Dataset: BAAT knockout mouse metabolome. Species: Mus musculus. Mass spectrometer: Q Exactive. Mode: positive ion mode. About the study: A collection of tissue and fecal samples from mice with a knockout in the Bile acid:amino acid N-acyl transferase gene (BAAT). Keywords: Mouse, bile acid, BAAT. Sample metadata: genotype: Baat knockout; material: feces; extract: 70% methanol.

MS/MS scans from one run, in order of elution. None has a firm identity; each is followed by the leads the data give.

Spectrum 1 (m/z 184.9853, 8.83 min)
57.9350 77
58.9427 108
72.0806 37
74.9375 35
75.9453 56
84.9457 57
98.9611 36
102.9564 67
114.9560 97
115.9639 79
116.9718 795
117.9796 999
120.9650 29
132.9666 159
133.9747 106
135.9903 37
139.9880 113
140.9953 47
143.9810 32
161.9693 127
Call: Likely inorganic or metal-containing ion.

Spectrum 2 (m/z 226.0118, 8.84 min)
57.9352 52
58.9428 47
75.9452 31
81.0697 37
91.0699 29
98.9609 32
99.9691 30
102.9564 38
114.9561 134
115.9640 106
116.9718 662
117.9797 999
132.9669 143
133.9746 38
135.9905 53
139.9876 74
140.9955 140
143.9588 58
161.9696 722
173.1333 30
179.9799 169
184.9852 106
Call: Likely inorganic or metal-containing ion.

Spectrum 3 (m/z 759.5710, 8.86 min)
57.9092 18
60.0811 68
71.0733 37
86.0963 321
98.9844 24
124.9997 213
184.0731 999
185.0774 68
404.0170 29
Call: Lipid PC 34:2 (C42H80NO8P, [M+H]+); chains and positions are not fixed. What was isolated is the M+1 isotope of that ion.

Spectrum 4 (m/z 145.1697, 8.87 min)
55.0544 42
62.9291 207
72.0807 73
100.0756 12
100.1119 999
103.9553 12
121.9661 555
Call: Losses from the precursor: C2H7N to 100.1119. Main product ions: 100.1119 C6H14N+, 72.0807 C4H10N+. Tentative composition C8H21N2+. Class: Organonitrogen compounds.
Candidates for C8H20N2 [M+H]+, with the chance of each: 1-N,1-N,3-N,3-N-tetramethylbutane-1,3-diamine, CC(CCN(C)C)N(C)C: 0.10; N',N'-dimethylhexane-1,6-diamine, CN(C)CCCCCCN: 0.07; N,N'-diethylbutane-1,4-diamine, CCNCCCCNCC: 0.04; other: 0.79

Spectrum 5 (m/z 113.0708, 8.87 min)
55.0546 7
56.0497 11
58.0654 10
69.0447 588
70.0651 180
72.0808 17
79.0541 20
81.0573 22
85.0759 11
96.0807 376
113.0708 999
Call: Losses from the precursor: HNCO to 70.0651. Main product ions: 70.0651 C4H8N+, 69.0447 C3H5N2+. Likely OCCn1ccnc1 (C5H8N2O, [M+H]+). Class: Azoles.
Candidates for C5H8N2O [M+H]+, with the chance of each: OCCn1ccnc1: 0.75; other: 0.25

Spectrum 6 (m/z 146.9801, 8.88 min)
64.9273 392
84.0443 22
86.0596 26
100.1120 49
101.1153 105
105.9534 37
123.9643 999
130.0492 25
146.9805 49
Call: Likely inorganic or metal-containing ion.

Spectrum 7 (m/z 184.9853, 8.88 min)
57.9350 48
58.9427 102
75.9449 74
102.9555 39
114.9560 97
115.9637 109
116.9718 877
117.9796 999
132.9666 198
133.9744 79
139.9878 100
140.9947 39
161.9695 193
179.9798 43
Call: Likely inorganic or metal-containing ion.

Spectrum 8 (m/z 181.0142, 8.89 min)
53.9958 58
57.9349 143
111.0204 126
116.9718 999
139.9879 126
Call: Likely inorganic or metal-containing ion. This scan alone may not settle the call.

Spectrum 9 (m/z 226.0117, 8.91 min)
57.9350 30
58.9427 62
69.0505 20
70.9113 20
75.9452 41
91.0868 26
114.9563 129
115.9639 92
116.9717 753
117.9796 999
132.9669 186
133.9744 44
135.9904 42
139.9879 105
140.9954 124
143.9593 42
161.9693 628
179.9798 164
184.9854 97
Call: Likely inorganic or metal-containing ion.

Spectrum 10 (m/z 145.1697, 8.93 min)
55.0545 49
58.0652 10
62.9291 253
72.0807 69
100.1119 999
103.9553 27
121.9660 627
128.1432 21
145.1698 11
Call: Losses from the precursor: C2H7N to 100.1119. Fragments: 100.1119 C6H14N+, 72.0807 C4H10N+, 55.0545 C4H7+. C8H21N2+; most likely C8H20N2 as [M+H]+. No structure assigned. Class: Organonitrogen compounds.
Candidates for C8H20N2 [M+H]+, with the chance of each: 1-N,1-N,3-N,3-N-tetramethylbutane-1,3-diamine, CC(CCN(C)C)N(C)C: 0.10; N',N'-dimethylhexane-1,6-diamine, CN(C)CCCCCCN: 0.07; N,N'-diethylbutane-1,4-diamine, CCNCCCCNCC: 0.04; other: 0.79

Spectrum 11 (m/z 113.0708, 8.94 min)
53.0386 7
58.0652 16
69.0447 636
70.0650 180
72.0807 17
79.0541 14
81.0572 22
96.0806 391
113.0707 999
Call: Losses from the precursor: HNCO to 70.0650. Assigned ions: 70.0650 C4H8N+, 69.0447 C3H5N2+. Likely OCCn1ccnc1 (C5H8N2O, [M+H]+). Class: Azoles.
Candidates for C5H8N2O [M+H]+, with the chance of each: OCCn1ccnc1: 0.75; other: 0.25

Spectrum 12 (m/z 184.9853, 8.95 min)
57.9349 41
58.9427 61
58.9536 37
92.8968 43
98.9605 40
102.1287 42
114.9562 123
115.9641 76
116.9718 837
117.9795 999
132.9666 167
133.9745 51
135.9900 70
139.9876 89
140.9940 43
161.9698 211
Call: Likely inorganic or metal-containing ion.

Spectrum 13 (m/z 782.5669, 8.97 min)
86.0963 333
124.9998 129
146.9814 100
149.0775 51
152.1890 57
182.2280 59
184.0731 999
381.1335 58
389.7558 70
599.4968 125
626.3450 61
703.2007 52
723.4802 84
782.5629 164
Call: Ion formula C42H82NNaO8P+; adduct and structure open. Class: Glycerophospholipids. This scan alone may not settle the call.

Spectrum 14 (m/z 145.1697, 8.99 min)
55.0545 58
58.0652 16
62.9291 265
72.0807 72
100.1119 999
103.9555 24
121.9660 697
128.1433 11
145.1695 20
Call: Losses from the precursor: C2H7N to 100.1119. Fragment formulas: 100.1119 C6H14N+, 72.0807 C4H10N+, 55.0545 C4H7+. C8H21N2+; most likely C8H20N2 as [M+H]+. No structure assigned. Class: Organonitrogen compounds.
Candidates for C8H20N2 [M+H]+, with the chance of each: 1-N,1-N,3-N,3-N-tetramethylbutane-1,3-diamine, CC(CCN(C)C)N(C)C: 0.10; N',N'-dimethylhexane-1,6-diamine, CN(C)CCCCCCN: 0.07; N,N'-diethylbutane-1,4-diamine, CCNCCCCNCC: 0.04; other: 0.79

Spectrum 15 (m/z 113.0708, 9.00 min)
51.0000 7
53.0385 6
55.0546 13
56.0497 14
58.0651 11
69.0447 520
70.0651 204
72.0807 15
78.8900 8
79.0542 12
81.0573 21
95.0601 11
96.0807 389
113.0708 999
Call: Losses from the precursor: HNCO to 70.0651. Fragments: 70.0651 C4H8N+, 69.0447 C3H5N2+. C5H9N2O+; most likely C5H8N2O as [M+H]+. No structure assigned.
